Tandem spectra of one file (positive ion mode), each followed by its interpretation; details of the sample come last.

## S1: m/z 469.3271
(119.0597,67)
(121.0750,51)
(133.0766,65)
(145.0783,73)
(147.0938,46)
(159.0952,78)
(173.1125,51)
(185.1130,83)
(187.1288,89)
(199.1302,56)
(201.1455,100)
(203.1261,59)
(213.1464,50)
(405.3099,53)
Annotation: Precursor loses CH2O2 + H2O to 405.3099. RT = 4.0 min

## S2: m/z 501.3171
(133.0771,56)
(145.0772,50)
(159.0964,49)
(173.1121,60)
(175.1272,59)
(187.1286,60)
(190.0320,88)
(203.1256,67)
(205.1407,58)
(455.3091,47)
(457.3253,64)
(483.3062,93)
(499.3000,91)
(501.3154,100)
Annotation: Precursor loses H2O to 483.3062, CO2 to 457.3253. RT = 4.1 min

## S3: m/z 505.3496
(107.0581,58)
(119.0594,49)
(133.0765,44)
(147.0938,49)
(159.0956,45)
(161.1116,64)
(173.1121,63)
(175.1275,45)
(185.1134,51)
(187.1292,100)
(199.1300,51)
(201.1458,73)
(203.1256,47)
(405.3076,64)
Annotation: No annotation. RT = 4.2 min

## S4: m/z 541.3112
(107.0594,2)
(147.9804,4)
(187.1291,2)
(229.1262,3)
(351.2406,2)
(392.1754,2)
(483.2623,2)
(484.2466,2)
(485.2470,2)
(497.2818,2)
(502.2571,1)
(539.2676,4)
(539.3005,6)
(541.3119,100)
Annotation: Precursor loses C4H8 to 485.2470. RT = 3.6 min

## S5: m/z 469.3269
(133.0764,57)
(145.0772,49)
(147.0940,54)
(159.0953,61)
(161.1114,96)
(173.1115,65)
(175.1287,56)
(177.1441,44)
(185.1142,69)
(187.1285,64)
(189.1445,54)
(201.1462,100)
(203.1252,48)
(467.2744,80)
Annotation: Low-mass fragments fit 133.0764 C8H9N2+. RT = 4.2 min

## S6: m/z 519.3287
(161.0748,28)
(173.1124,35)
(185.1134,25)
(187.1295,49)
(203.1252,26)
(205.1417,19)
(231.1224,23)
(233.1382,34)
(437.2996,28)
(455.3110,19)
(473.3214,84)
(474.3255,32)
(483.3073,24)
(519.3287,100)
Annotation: Precursor loses 2 H2O to 483.3073, CH2O2 to 473.3214, CH2O2 + H2O to 455.3110. RT = 3.6 min

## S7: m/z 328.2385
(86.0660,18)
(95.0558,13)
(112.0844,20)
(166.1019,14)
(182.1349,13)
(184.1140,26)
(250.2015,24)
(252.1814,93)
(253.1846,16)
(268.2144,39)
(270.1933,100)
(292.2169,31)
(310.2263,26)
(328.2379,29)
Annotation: Precursor loses H2O to 310.2263, 2 H2O to 292.2169. RT = 3.2 min

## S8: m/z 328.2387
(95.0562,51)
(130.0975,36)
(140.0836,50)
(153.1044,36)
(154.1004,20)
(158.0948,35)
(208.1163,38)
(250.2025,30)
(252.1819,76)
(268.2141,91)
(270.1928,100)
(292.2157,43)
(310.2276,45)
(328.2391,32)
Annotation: Precursor loses H2O to 310.2276. Low-mass fragments fit 130.0975 C5H12N3O+. RT = 3.3 min

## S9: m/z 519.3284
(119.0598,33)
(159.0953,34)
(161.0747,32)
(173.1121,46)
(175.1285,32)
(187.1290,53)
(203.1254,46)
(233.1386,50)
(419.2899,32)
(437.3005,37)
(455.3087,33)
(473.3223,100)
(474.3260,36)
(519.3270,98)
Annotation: Precursor loses CH2O2 to 473.3223. RT = 3.8 min

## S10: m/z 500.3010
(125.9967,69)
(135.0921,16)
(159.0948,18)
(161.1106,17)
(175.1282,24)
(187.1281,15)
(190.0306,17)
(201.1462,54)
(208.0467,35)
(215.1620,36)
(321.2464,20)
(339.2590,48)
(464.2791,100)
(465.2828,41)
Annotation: Precursor loses 2 H2O to 464.2791. Low-mass fragments fit 135.0921 C8H11N2+. RT = 3.9 min

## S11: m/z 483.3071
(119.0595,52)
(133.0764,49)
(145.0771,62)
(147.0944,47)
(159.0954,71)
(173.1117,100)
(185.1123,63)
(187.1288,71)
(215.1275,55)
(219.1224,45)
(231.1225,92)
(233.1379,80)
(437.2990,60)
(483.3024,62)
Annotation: Low-mass fragments fit 133.0764 C8H9N2+. RT = 4.0 min

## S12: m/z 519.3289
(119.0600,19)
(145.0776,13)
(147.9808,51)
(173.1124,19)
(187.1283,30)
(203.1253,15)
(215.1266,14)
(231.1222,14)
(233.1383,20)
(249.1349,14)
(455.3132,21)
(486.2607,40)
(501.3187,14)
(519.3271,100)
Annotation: Low-mass fragments fit 119.0600 C7H7N2+. RT = 3.9 min

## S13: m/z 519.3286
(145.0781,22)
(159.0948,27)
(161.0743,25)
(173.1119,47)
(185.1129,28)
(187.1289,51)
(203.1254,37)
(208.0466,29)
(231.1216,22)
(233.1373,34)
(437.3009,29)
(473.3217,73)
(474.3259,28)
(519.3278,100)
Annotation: Precursor loses CH2O2 to 473.3217. RT = 3.7 min

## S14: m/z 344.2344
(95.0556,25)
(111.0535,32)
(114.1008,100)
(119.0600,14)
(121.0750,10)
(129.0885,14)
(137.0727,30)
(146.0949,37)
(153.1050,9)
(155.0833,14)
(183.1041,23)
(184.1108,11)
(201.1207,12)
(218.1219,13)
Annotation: Low-mass fragments fit 119.0600 C7H7N2+. RT = 3.7 min

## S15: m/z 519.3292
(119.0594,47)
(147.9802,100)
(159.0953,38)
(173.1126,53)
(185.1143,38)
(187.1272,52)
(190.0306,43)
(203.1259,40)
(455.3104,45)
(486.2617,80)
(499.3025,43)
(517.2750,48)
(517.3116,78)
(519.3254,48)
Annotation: Unassigned. RT = 3.9 min

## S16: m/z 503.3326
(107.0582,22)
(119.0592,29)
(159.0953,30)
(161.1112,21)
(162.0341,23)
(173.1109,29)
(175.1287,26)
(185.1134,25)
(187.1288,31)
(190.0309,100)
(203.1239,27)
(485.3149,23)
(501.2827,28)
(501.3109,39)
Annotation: Not annotated. RT = 4.1 min

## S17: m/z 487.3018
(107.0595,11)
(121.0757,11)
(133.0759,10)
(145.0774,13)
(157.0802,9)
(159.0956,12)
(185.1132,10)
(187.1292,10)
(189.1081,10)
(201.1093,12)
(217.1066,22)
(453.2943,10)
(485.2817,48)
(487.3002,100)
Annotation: Low-mass fragments fit 133.0759 C8H9N2+, 121.0757 C7H9N2+. RT = 3.6 min

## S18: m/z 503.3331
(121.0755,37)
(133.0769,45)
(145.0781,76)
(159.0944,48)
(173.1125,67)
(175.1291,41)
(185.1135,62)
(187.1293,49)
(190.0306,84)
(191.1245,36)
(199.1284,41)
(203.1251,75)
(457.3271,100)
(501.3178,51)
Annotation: Precursor loses CH2O2 to 457.3271. RT = 4.1 min

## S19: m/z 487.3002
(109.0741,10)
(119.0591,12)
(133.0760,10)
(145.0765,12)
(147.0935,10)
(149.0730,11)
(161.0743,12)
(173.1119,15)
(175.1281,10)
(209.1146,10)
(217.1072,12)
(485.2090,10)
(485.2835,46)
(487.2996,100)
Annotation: Low-mass fragments fit 133.0760 C8H9N2+. RT = 3.6 min

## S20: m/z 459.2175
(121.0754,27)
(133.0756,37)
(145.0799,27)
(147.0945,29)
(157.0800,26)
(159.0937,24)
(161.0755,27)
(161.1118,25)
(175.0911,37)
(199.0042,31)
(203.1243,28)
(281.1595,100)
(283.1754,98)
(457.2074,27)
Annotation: Low-mass fragments fit 133.0756 C8H9N2+. RT = 3.4 min

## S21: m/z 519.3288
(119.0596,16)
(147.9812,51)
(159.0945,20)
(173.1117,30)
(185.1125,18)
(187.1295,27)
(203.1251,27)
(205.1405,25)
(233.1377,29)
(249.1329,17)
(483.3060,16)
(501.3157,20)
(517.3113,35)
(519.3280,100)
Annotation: Precursor loses 2 H2O to 483.3060. RT = 3.7 min

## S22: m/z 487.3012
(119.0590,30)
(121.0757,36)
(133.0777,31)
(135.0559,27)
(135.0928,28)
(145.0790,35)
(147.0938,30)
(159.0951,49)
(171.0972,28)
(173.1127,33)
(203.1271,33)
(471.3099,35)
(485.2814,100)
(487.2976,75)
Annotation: Low-mass fragments fit 121.0757 C7H9N2+. RT = 3.8 min

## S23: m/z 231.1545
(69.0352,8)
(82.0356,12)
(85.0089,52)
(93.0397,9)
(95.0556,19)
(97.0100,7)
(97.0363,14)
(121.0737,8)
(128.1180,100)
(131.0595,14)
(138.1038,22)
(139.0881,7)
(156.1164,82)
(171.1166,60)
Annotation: Low-mass fragments fit 128.1180 C6H14N3+. RT = 3.3 min

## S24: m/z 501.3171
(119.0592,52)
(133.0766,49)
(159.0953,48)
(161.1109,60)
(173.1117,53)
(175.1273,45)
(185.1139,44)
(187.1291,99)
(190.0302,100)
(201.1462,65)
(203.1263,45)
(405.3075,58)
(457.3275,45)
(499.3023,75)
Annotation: Precursor loses CO2 to 457.3275. RT = 4.2 min

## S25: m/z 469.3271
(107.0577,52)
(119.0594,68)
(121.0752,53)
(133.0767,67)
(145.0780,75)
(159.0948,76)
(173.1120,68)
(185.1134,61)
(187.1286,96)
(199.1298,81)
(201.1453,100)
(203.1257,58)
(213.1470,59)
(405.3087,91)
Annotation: Not annotated. RT = 4.0 min

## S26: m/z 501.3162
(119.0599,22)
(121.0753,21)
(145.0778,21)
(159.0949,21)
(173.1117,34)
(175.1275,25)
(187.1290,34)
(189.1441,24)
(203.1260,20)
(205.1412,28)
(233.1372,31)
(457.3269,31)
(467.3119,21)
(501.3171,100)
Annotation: Low-mass fragments fit 119.0599 C7H7N2+. RT = 4.0 min

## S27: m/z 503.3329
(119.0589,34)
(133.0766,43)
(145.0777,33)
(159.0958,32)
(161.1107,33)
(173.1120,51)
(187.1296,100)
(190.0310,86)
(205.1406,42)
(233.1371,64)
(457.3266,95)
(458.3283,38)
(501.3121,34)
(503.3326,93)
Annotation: Precursor loses CH2O2 to 457.3266. RT = 4.1 min

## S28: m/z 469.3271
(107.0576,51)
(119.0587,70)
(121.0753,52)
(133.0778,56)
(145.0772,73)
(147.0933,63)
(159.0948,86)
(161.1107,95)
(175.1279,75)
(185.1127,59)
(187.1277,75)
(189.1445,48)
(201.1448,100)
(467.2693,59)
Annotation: No confident match or formula. RT = 4.2 min

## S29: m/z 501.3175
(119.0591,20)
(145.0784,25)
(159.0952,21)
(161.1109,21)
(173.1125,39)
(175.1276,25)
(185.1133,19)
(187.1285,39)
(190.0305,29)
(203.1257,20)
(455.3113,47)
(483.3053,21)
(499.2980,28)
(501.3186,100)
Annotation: Precursor loses H2O to 483.3053, CH2O2 to 455.3113. RT = 4.0 min

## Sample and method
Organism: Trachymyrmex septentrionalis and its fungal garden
MS platform: impact HD
Latitude and longitude as deposited: 39.71 N, 74.56 W
Extract: dichloromethane:methanol 2:1
Material: fungus garden
Chamber: top
Title: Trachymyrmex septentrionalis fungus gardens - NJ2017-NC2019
